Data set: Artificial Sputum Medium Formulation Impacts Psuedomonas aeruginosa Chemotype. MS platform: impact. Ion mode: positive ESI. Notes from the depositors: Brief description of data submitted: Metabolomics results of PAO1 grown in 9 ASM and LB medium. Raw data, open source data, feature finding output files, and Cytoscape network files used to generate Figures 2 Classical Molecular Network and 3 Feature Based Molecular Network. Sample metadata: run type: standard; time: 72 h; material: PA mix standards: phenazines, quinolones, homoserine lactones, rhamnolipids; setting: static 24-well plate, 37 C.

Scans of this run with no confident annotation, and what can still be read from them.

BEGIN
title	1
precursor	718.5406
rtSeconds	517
(577.5190, 100) C37H69O4+
(578.5242, 29)
(579.5314, 12) C37H71O4+
(575.5038, 11)
(97.1017, 9) C7H13+
(576.5031, 6)
(83.0840, 6)
(282.2815, 5)
(339.2875, 5) C21H39O3+
(308.2945, 4) C20H38NO+
(113.0963, 4)
(313.2761, 4)
(137.1309, 3)
(265.2548, 3)
(266.2568, 3)
(81.0684, 3)
(239.2387, 3)
(111.1171, 2)
(149.1301, 2)
(247.2385, 2)
(123.1185, 2)
(133.1015, 2)
END
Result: Probably PE 34:1, C39H76NO8P, as [M+H]+. (p = 0.74)

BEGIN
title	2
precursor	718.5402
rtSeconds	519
(577.5179, 100) C37H69O4+
(578.5225, 53) C33H73NO4P+
(575.5046, 14)
(579.5242, 10)
(265.2500, 9) C18H33O+
(123.1174, 8)
(313.2731, 7) C19H37O3+
(239.2395, 7)
(282.2808, 7)
(135.1157, 6) C10H15+
(576.4999, 6)
(111.1192, 5)
(339.2896, 5)
(714.0432, 5)
(247.2438, 4)
(436.2905, 4)
(109.1007, 4)
(266.2591, 3)
(95.0832, 3)
(151.1487, 3)
(308.2954, 3)
(580.5262, 3)
END
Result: Probably PE 34:1, C39H76NO8P, as [M+H]+. (p = 0.74)

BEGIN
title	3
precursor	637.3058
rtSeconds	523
(581.2405, 100) C29H43O8P2+ (loss of C4H8)
(637.3049, 39) C33H51O8P2+ precursor
(525.1791, 33) C25H35O8P2+
(393.0845, 31) C15H23O8P2+
(582.2506, 18) C29H44O8P2+•
(337.0238, 17)
(526.1843, 15)
(583.2492, 14)
(147.1163, 10) C11H15+
(469.1284, 5)
(409.4162, 4)
(153.0578, 4)
(373.1513, 4)
(338.0257, 4)
(239.0495, 4)
(232.0495, 4)
(299.1113, 3)
(561.7078, 3)
(396.1551, 3)
(469.2155, 3)
(377.2979, 3)
(527.1902, 3)
END
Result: Ion formula probably C33H51O8P2+. (p = 0.58).
Structure candidates for C33H50O8P2 [M+H]+, most likely first: CC(C)(C)c1ccc(OP2(=O)OCC3(CO2)COP(=O)(Oc2ccc(C(C)(C)C)cc2C(C)(C)C)OC3)c(C(C)(C)C)c1 (0.47); something else (0.53)

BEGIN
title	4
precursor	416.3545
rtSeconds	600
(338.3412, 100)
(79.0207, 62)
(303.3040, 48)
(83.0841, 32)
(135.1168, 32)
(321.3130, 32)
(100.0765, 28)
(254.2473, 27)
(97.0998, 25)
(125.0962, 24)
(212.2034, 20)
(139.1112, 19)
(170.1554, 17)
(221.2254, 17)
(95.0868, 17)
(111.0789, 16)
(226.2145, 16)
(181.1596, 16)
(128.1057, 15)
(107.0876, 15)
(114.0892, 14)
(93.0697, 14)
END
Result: Formula: undetermined. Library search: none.

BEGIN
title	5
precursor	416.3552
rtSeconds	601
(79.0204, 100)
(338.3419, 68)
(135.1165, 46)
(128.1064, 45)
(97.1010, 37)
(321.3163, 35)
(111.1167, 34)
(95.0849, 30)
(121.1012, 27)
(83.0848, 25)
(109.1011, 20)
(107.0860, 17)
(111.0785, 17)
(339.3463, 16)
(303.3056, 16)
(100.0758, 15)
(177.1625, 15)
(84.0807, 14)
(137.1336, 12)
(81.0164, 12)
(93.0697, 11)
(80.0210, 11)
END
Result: Formula: undetermined. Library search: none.

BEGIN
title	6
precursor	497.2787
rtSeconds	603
(497.2792, 100) C24H41N4O5S+ precursor
(441.2168, 31) C20H33N4O5S+ (loss of C4H8)
(442.2192, 9)
(260.1665, 5) C13H26NO2S+
(74.0944, 5)
(215.1086, 5) C11H19O2S+
(221.0816, 5) C13H9N4+
(495.2806, 5)
(137.1274, 5)
(209.0811, 5) C12H9N4+
(314.0595, 5)
(217.1567, 4)
(477.3848, 4)
(132.1007, 4) C6H14NO2+
(255.1180, 4) C17H19S+
(215.1779, 4) C16H23+
(217.1129, 4)
(257.1183, 4)
(365.1731, 4)
(189.0322, 4)
(234.9463, 4)
(479.2580, 4)
END
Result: Ion formula probably C24H41N4O5S+. This scan alone may not settle the call. (p = 0.72).
Structure candidates for C24H40N4O5S [M+H]+, most likely first: Cc1c(C)c(S(=O)(=O)NC(N)=NCCCC(N)C(=O)OC(C)(C)C)c(C)c2c1OC(C)(C)CC2 (0.35); Cc1c(C)c(S(=O)(=O)NC(N)=NCCCCNC(=O)OC(C)(C)C)c(C)c2c1OC(C)(C)CC2 (0.04); something else (0.61)

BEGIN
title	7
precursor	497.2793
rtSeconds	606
(497.2799, 100) C24H41N4O5S+ precursor
(441.2109, 18)
(442.2207, 13) C20H34N4O5S+•
(93.0686, 6) C7H9+
(249.1115, 4)
(203.0898, 3) C9H15O5+
(283.2634, 3)
(180.0739, 3)
(111.1154, 3) C8H15+
(179.1101, 3) C8H19O2S+
(99.0782, 3)
(177.1138, 3)
(179.1436, 3)
(197.1882, 3) C13H25O+
(302.2076, 3)
(71.0847, 3) C5H11+
(260.1619, 3)
(129.1035, 3)
(277.2099, 3) C13H29N2O4+
(367.1711, 3)
(395.2829, 3) C21H39N4OS+
(135.0447, 3)
END
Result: Ion formula probably C24H41N4O5S+. This scan alone may not settle the call. (p = 0.71).
Structure candidates for C24H40N4O5S [M+H]+, most likely first: Cc1c(C)c(S(=O)(=O)NC(N)=NCCCC(N)C(=O)OC(C)(C)C)c(C)c2c1OC(C)(C)CC2 (0.35); Cc1c(C)c(S(=O)(=O)NC(N)=NCCCCNC(=O)OC(C)(C)C)c(C)c2c1OC(C)(C)CC2 (0.04); something else (0.61)

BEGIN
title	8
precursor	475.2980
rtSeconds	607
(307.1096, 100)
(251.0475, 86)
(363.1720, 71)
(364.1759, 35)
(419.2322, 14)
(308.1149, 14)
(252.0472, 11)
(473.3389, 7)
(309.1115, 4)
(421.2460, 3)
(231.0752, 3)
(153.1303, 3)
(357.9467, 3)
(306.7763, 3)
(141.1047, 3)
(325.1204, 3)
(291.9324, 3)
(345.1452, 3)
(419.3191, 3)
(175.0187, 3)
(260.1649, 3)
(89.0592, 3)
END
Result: Ion formula probably C28H44O4P+. This scan alone may not settle the call.

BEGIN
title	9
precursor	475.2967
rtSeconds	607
(307.1092, 100) C16H20O4P+
(251.0462, 81) C12H12O4P+
(363.1719, 72) C20H28O4P+
(252.0512, 13)
(308.1136, 12)
(364.1736, 11)
(419.2374, 11)
(473.3945, 6)
(420.2421, 5)
(473.3598, 4)
(232.0586, 3)
(365.1814, 2)
(296.9120, 2)
(415.3266, 2)
END
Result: Ion C28H44O4P+, likely [M+H]+ of C28H43O4P; structure open. (p = 0.89).
Structure candidates for C28H43O4P [M+H]+, most likely first: bis(2,4-ditert-butylphenyl) hydrogen phosphate, CC(C)(C)c1ccc(OP(=O)(O)Oc2ccc(C(C)(C)C)cc2C(C)(C)C)c(C(C)(C)C)c1 (0.30); bis(2,6-ditert-butylphenyl) hydrogen phosphate, CC(C)(C)c1cccc(C(C)(C)C)c1OP(=O)(O)Oc1c(C(C)(C)C)cccc1C(C)(C)C (0.07); CC(C)(C)CC(C)(C)c1ccc(OP(=O)(O)Oc2ccc(C(C)(C)CC(C)(C)C)cc2)cc1 (0.04); bis(3,5-ditert-butylphenyl) hydrogen phosphate, CC(C)(C)c1cc(OP(=O)(O)Oc2cc(C(C)(C)C)cc(C(C)(C)C)c2)cc(C(C)(C)C)c1 (0.03); something else (0.56)

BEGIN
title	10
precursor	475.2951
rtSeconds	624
(251.0455, 100) C12H12O4P+
(307.1093, 92) C16H20O4P+
(363.1715, 87) C20H28O4P+
(364.1743, 23)
(473.3441, 19)
(58.0652, 16)
(419.2364, 11)
(308.1105, 11)
(252.0507, 10)
(420.2360, 10)
(365.1760, 8)
(176.1050, 7)
(392.2017, 7)
(244.1844, 6)
(356.9368, 6)
(231.1250, 6)
(363.2915, 5)
(371.2444, 5)
(302.0153, 5)
(374.9480, 5)
(260.1588, 5)
(120.0792, 5)
END
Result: Ion C28H44O4P+, likely [M+H]+ of C28H43O4P; structure open. This scan alone may not settle the call. (p = 0.70).
Structure candidates for C28H43O4P [M+H]+, most likely first: CC(C)(C)CC(C)(C)c1ccc(OP(=O)(O)Oc2ccc(C(C)(C)CC(C)(C)C)cc2)cc1 (0.25); bis(2,4-ditert-butylphenyl) hydrogen phosphate, CC(C)(C)c1ccc(OP(=O)(O)Oc2ccc(C(C)(C)C)cc2C(C)(C)C)c(C(C)(C)C)c1 (0.04); bis(4-octylphenyl) hydrogen phosphate, CCCCCCCCc1ccc(OP(=O)(O)Oc2ccc(CCCCCCCC)cc2)cc1 (0.03); CC(C)C(c1ccc(OP(=O)(O)Oc2ccc(C(C(C)C)C(C)(C)C)cc2)cc1)C(C)(C)C (0.03); something else (0.65)

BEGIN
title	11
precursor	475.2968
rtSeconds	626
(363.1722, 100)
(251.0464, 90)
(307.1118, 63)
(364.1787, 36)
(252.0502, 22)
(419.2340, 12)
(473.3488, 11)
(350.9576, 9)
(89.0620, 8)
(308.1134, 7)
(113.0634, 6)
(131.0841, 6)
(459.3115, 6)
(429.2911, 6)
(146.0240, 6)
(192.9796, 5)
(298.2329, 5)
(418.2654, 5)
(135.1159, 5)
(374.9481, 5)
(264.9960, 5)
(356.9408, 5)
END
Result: Ion formula probably C28H44O4P+. This scan alone may not settle the call.

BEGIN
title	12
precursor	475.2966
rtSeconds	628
(363.1731, 100)
(307.1085, 93) C16H20O4P+
(251.0457, 90) C12H12O4P+
(308.1102, 22)
(473.3503, 13)
(365.1756, 12)
(252.0524, 12) C12H13O4P+•
(175.0163, 11)
(419.2410, 10)
(364.1765, 8)
(131.0821, 7)
(112.9815, 7)
(325.3071, 7)
(303.2368, 6)
(374.9422, 6)
(193.9688, 6)
(109.1045, 6)
(309.1099, 6)
(253.0524, 6)
(95.0839, 6)
(215.1431, 6) C15H19O+
(193.0468, 6)
END
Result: Ion formula probably C28H44O4P+. This scan alone may not settle the call. (p = 0.76).
Structure candidates for C28H43O4P [M+H]+, most likely first: CC(C)(C)CC(C)(C)c1ccc(OP(=O)(O)Oc2ccc(C(C)(C)CC(C)(C)C)cc2)cc1 (0.28); bis(4-tert-butylphenyl) 2-ethylhexyl phosphate, CCCCC(CC)COP(=O)(Oc1ccc(C(C)(C)C)cc1)Oc1ccc(C(C)(C)C)cc1 (0.05); 2-hexyldecyl diphenyl phosphate, CCCCCCCCC(CCCCCC)COP(=O)(Oc1ccccc1)Oc1ccccc1 (0.03); bis(2,4-ditert-butylphenyl) hydrogen phosphate, CC(C)(C)c1ccc(OP(=O)(O)Oc2ccc(C(C)(C)C)cc2C(C)(C)C)c(C(C)(C)C)c1 (0.03); something else (0.61)

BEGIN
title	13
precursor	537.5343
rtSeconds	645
(282.2782, 100) C18H36NO+
(283.2817, 24)
(299.3036, 24) C18H39N2O+
(281.2954, 19)
(537.5372, 6) C34H69N2O2+ precursor
(300.3056, 5)
(310.3099, 4)
(497.2803, 3)
(254.2519, 3)
(284.2804, 3)
(363.1717, 2)
(255.2581, 2)
(155.1080, 2)
END
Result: Ion C34H69N2O2+, likely [M+H]+ of C34H68N2O2; structure open. This scan alone may not settle the call. (p = 0.91).
Structure candidates for C34H68N2O2 [M+H]+, most likely first: N-[2-(hexadecanoylamino)ethyl]hexadecanamide, CCCCCCCCCCCCCCCC(=O)NCCNC(=O)CCCCCCCCCCCCCCC (0.45); something else (0.55)

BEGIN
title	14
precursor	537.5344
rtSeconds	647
(282.2789, 100) C18H36NO+
(299.3052, 29) C18H39N2O+
(283.2812, 24)
(281.2959, 24)
(300.3073, 7)
(537.5325, 6) C34H69N2O2+ precursor
(497.2831, 5)
(284.2881, 3)
(499.2788, 2)
END
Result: Ion C34H69N2O2+, likely [M+H]+ of C34H68N2O2; structure open. This scan alone may not settle the call. (p = 0.90).
Structure candidates for C34H68N2O2 [M+H]+, most likely first: N-[2-(hexadecanoylamino)ethyl]hexadecanamide, CCCCCCCCCCCCCCCC(=O)NCCNC(=O)CCCCCCCCCCCCCCC (0.41); something else (0.59)

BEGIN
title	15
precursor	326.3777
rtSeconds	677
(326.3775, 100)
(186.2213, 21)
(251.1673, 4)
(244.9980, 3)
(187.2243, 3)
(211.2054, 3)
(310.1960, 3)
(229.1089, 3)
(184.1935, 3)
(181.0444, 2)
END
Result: [M]+ of C22H48N; a weak lead is Didecyl-dimethylammonium, CCCCCCCCCC[N+](C)(C)CCCCCCCCCC or something close to it.

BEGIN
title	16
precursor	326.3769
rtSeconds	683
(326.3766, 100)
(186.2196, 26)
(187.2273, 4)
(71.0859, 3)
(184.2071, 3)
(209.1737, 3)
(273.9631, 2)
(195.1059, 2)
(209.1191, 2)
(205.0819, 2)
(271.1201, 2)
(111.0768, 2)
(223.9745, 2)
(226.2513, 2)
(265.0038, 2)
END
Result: Composition C22H48N+; not identified further.

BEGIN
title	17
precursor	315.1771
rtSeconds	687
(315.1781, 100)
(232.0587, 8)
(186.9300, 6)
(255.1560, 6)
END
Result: Ion formula probably C14H28NaO6+.

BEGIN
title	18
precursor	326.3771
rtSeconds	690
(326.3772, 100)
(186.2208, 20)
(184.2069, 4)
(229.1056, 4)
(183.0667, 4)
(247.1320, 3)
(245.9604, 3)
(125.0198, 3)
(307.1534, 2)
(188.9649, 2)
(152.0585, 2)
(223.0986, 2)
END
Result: [M]+ of C22H48N; a weak lead is Didecyl-dimethylammonium, CCCCCCCCCC[N+](C)(C)CCCCCCCCCC or something close to it.

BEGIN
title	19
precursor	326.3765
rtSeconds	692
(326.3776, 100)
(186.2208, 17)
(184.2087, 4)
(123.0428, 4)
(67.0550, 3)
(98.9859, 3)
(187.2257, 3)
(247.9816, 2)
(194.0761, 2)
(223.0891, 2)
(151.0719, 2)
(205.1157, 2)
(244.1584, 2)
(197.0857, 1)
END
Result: [M]+ of C22H48N; probably Didecyl-dimethylammonium, CCCCCCCCCC[N+](C)(C)CCCCCCCCCC or a near isomer.

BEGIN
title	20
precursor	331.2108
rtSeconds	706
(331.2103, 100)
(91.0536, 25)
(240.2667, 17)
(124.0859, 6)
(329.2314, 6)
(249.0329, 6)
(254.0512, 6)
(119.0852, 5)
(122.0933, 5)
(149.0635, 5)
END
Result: Formula: undetermined. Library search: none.

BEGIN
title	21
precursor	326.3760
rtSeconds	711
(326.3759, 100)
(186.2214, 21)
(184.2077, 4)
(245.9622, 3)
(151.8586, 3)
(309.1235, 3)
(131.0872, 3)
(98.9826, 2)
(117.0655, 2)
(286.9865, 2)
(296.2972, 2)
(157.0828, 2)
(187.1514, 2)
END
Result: [M]+ of C22H48N; probably Didecyl-dimethylammonium, CCCCCCCCCC[N+](C)(C)CCCCCCCCCC or a near isomer.

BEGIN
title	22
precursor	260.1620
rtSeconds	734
(260.1623, 100) C16H22NO2+ precursor
(175.0612, 44) C10H9NO2+•
(188.0680, 9)
(147.0662, 5)
(176.0652, 4)
(174.0554, 3)
(98.0413, 2)
(200.1057, 2) C13H14NO+ (loss of C3H8O)
(172.0728, 2)
(146.0639, 2)
(162.0536, 2)
(189.0744, 1)
(133.0531, 1)
(186.0921, 1)
(175.1170, 1)
END
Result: Ion formula probably C16H22NO2+. This scan alone may not settle the call. (p = 0.74).
Structure candidates for C16H21NO2 [M+H]+, most likely first: 2-heptyl-3-hydroxy-4(1H)-Quinolone, CCCCCCCc1nc2ccccc2c(O)c1O (0.29); something else (0.71)
